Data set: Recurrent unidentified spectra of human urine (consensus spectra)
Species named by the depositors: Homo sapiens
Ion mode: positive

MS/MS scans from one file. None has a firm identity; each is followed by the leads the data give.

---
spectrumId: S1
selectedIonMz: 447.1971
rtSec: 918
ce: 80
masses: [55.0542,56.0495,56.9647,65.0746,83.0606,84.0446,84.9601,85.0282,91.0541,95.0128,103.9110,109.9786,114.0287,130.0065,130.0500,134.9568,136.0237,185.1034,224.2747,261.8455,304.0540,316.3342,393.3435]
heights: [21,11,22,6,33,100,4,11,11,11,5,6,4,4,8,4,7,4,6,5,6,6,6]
assignment: ["C4H7+","C3H6N+",null,null,"C4H7N2+","C4H6NO+",null,"C4H5O2+","C7H7+","C5H3O2+",null,null,null,null,"C5H8NO3+",null,"C3H6NO5+",null,null,null,null,null,null]
Result: The ion is C19H31N2O10+. Likely class: Carboxylic acids and derivatives. This scan alone may not settle the call. (p = 0.97)

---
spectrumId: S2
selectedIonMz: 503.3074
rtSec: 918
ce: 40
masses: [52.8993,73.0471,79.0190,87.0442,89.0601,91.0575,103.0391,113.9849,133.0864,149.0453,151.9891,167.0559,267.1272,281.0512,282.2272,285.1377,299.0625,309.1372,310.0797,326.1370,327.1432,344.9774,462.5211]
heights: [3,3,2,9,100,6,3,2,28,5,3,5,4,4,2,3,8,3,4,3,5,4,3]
assignment: [null,null,null,"C4H7O2+","C4H9O2+",null,null,null,"C6H13O3+","C5H9O5+",null,"C5H11O6+",null,null,null,null,null,null,null,null,null,null,null]
Result: [M+H]+ of C22H46O12, probably undecaethylene glycol, OCCOCCOCCOCCOCCOCCOCCOCCOCCOCCOCCO. Likely class: Organooxygen compounds. This scan alone may not settle the call. (p = 0.78).
Candidates for C22H46O12 [M+H]+, with the chance of each: undecaethylene glycol, OCCOCCOCCOCCOCCOCCOCCOCCOCCOCCOCCO, p=0.78; something else, p=0.22

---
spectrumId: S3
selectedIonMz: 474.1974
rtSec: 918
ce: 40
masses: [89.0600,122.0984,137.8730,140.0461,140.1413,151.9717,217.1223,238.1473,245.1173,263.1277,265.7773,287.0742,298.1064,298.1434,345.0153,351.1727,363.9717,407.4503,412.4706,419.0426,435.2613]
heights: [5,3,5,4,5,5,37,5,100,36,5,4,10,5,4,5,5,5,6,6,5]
assignment: ["C4H9O2+",null,null,null,null,null,"C14H17O2+",null,"C15H17O3+","C15H19O4+",null,null,null,"C18H20NO3+",null,null,null,null,null,null,null]
Result: Likely formula C21H28O11 ([M+NH4]+, ion C21H32NO11+). This scan alone may not settle the call. (p = 0.85)

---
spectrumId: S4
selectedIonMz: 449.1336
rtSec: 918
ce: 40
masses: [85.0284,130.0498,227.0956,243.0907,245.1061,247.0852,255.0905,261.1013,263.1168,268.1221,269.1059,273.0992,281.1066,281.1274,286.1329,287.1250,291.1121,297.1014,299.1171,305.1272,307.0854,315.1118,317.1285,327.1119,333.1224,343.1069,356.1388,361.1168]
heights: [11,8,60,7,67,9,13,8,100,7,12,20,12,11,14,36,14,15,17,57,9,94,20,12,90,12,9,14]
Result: Low-mass fragments fit 130.0498 C5H8NO3+, 85.0284 C4H5O2+.

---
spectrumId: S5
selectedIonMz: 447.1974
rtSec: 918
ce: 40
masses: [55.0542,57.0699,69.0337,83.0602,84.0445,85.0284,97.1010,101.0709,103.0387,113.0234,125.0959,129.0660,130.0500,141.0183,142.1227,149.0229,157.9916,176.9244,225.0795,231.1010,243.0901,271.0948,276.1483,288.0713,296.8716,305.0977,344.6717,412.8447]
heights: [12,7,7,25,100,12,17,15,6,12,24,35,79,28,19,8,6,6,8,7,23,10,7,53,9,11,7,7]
assignment: ["C4H7+","C4H9+","C4H5O+","C4H7N2+","C4H6NO+","C4H5O2+","C7H13+","C4H9N2O+","C4H7O3+","C5H5O3+","C8H13O+","C5H9N2O2+","C5H8NO3+","C6H5O4+","C8H16NO+","C8H5O3+",null,null,null,"C14H15O3+","C14H13NO3+•",null,null,"C11H14NO8+",null,"C11H17N2O8+",null,null]
Result: Tentative composition C19H31N2O10+. Likely class: Carboxylic acids and derivatives. (p = 0.82)

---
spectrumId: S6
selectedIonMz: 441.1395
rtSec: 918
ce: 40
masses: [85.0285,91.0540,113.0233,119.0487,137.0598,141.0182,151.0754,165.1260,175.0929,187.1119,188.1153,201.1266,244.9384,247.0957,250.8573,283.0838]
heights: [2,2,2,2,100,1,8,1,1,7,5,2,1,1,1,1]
assignment: [null,null,null,null,"C8H9O2+",null,"C9H11O2+",null,null,"C13H15O+",null,null,null,null,null,null]
Result: Tentative composition C20H25O11+. (p = 0.53)

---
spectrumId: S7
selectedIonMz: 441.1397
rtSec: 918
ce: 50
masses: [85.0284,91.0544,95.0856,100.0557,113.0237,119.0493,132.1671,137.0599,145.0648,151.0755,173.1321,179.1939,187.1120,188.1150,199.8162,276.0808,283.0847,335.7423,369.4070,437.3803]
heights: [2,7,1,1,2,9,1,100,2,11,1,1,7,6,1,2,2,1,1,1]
assignment: [null,"C7H7+",null,null,null,"C8H7O+",null,"C8H9O2+",null,"C9H11O2+",null,null,"C13H15O+",null,null,null,null,null,null,null]
Result: Tentative composition C20H25O11+. (p = 0.53)

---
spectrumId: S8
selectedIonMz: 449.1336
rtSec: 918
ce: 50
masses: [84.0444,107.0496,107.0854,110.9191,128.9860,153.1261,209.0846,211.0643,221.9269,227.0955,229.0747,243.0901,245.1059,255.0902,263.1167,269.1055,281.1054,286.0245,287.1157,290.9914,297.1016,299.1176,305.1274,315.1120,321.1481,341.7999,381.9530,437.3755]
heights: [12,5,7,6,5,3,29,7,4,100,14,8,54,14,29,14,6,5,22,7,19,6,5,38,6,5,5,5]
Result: Low-mass fragments fit 107.0854 C8H11+, 84.0444 C4H6NO+.

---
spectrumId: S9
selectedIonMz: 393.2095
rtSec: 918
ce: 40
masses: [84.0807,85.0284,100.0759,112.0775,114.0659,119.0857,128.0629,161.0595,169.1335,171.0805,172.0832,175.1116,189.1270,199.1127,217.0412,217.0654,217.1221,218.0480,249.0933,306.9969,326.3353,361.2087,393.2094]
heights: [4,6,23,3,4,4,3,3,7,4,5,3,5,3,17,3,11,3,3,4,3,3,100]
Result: Low-mass fragments fit 169.1335 C9H17N2O+, 119.0857 C9H11+, 114.0659 C4H8N3O+, 100.0759 C5H10NO+, 85.0284 C4H5O2+, 84.0807 C5H10N+. Commonly read as 84.0807 (lysine or pipecolate immonium), though other structures fit.

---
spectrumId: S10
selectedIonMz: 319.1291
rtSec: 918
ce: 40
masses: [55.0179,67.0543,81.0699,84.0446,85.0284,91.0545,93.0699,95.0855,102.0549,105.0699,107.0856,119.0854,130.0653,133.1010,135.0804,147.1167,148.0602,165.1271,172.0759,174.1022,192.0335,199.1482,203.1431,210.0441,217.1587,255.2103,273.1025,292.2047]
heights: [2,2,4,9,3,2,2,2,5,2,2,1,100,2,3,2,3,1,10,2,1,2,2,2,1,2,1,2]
assignment: [null,null,null,"C4H6NO+",null,null,null,null,"C4H8NO2+",null,null,null,"C9H8N+ indolylmethyl (quinolinium)",null,null,null,null,null,"C11H10NO+",null,null,null,null,null,null,null,null,null]
Result: [M+H]+ of C16H18N2O5, probably 2-[3-(1H-indol-3-yl)propanoylamino]pentanedioic acid, O=C(O)CCC(NC(=O)CCc1c[nH]c2ccccc12)C(=O)O. Likely class: Carboxylic acids and derivatives. (p = 0.71).
Candidates for C16H18N2O5 [M+H]+, with the chance of each: 2-[3-(1H-indol-3-yl)propanoylamino]pentanedioic acid, O=C(O)CCC(NC(=O)CCc1c[nH]c2ccccc12)C(=O)O, p=0.71; 2-(3-indol-1-ylpropanoylamino)pentanedioic acid, O=C(O)CCC(NC(=O)CCn1ccc2ccccc21)C(=O)O, p=0.04; something else, p=0.25

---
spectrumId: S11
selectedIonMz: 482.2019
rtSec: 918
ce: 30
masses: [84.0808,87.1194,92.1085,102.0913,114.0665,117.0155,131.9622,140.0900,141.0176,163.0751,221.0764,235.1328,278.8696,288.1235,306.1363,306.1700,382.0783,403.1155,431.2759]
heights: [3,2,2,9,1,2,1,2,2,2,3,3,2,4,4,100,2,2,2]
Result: Mass differences fit C6H8O6 to 306.1700. Low-mass fragments fit 102.0913 C5H12NO+.

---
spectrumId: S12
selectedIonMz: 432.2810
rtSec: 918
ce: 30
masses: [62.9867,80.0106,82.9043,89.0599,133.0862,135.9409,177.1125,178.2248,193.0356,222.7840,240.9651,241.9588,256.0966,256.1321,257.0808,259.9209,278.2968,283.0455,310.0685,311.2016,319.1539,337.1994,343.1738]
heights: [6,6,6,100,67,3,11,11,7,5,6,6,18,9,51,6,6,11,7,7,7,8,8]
assignment: [null,null,null,"C4H9O2+","C6H13O3+",null,"C8H17O4+",null,null,null,null,null,null,null,null,null,null,null,null,null,null,null,null]
Result: Tentative composition C18H42NO10+. This scan alone may not settle the call. (p = 0.77)

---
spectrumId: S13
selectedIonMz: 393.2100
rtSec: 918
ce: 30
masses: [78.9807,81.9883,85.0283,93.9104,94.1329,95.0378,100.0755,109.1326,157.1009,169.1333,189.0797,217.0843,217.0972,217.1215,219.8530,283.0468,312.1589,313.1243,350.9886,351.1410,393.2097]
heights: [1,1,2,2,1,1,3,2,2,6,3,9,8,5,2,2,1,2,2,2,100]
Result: Tentative composition C16H34NaO9+. This ion alone may not settle the call.

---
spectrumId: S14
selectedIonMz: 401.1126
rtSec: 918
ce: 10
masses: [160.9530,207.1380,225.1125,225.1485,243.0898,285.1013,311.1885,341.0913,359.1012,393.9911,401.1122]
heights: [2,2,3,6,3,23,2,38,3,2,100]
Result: Mass differences fit C2H4O2 to 341.0913. Candidate ion formulas, none certain: C14H25O11S+, score 0.18.

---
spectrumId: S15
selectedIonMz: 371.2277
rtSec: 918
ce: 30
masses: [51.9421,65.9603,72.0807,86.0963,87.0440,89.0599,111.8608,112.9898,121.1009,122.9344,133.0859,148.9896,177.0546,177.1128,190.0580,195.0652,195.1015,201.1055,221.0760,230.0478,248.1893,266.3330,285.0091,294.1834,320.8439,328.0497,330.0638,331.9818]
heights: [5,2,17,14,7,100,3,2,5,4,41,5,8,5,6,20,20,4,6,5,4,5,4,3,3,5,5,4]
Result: Low-mass fragments fit 133.0859 C6H13O3+, 121.1009 C9H13+, 89.0599 C4H9O2+, 87.0440 C4H7O2+, 86.0963 C5H12N+, 72.0807 C4H10N+. Commonly read as 133.0859 (polyethylene glycol unit), 89.0599 (polyethylene glycol unit), though other structures fit.

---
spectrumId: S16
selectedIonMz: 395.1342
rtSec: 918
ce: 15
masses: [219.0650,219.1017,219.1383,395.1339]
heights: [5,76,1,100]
assignment: ["C12H11O4+","C13H15O3+",null,"C19H23O9+ (precursor)"]
Result: Tentative composition C19H23O9+. (p = 0.68)

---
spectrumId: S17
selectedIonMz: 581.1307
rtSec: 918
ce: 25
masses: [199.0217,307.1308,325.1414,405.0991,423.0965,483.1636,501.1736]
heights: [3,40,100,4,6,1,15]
assignment: [null,"C18H20NaO3+","C18H22NaO4+",null,"C16H23O11S+",null,"C24H30NaO10+ (SO3 lost)"]
Result: Likely formula C24H30O13S ([M+Na]+, ion C24H30NaO13S+). (p = 0.85)

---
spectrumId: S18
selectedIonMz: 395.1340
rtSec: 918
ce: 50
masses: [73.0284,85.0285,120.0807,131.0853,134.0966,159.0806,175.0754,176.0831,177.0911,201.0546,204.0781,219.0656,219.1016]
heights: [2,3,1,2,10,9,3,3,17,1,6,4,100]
assignment: [null,null,null,null,null,"C11H11O+",null,null,"C11H13O2+",null,null,"C12H11O4+","C13H15O3+"]
Result: Likely formula C19H22O9 ([M+H]+, ion C19H23O9+). Likely class: Organooxygen compounds. (p = 0.73)

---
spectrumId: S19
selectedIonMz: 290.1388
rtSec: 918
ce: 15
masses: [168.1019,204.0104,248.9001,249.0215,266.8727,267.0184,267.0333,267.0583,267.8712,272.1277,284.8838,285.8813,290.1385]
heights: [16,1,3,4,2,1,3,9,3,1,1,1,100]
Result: Likely formula C16H19NO4 ([M+H]+, ion C16H20NO4+).
